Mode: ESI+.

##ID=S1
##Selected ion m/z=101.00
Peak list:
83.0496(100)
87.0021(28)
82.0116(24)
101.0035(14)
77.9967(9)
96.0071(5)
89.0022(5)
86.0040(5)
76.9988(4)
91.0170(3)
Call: Formula: undetermined. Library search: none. Retention time: 4.9 min.

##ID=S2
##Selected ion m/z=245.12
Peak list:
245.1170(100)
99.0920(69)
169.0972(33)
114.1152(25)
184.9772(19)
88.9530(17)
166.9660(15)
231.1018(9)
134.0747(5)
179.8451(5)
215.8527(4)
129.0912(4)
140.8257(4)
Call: By mass alone: 169.0972 C8H13N2O2+, 129.0912 C7H13O2+. Formula: undetermined. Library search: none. Retention time: 5.2 min.

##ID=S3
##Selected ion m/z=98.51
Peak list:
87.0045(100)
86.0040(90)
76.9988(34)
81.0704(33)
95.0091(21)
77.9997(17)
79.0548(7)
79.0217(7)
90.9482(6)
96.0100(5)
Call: Formula: undetermined. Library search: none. Retention time: 5.1 min.

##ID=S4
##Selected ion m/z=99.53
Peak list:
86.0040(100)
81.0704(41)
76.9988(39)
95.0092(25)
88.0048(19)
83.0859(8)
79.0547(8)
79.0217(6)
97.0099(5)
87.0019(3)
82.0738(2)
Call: Formula: undetermined. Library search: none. Retention time: 5.1 min.

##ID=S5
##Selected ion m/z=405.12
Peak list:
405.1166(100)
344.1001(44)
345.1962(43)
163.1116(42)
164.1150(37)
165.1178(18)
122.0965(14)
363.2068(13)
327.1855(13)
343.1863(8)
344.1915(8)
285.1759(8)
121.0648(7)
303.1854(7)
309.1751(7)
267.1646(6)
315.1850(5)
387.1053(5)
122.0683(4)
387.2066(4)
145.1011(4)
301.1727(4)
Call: By mass alone: 145.1011 C11H13+, 122.0965 C8H12N+, 121.0648 C8H9O+. Formula: undetermined. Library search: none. Retention time: 5.1 min.

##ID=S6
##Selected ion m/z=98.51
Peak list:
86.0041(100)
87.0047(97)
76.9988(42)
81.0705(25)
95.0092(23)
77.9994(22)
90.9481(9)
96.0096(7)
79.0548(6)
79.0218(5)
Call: Formula: undetermined. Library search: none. Retention time: 5.2 min.

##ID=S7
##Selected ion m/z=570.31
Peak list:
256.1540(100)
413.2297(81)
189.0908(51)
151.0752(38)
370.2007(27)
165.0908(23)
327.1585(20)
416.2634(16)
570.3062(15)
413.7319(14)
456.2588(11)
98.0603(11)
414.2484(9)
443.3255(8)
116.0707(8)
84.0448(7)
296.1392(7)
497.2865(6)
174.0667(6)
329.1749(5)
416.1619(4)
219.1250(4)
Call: By mass alone: 116.0707 C5H10NO2+, 98.0603 C5H8NO+, 84.0448 C4H6NO+. Formula: undetermined. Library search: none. Retention time: 5.1 min.

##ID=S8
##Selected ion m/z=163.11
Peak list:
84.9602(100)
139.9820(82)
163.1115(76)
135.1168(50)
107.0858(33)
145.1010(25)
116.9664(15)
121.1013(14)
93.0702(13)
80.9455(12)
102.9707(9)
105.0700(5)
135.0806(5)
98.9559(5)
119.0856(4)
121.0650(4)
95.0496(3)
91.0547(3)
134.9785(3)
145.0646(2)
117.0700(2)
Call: By mass alone: 145.1010 C11H13+, 135.1168 C10H15+, 121.1013 C9H13+, 107.0858 C8H11+, 105.0700 C8H9+, 93.0702 C7H9+. Formula: undetermined. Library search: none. Retention time: 5.0 min.

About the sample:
Acquired on: Q Exactive
Method: Q Exactive
Run type: standard
Dose: 10 uM
Material: mixture of 137 standard compounds
Title: 137 Standarts QE No Background
Keywords: Calibration Curve, 137 Standards
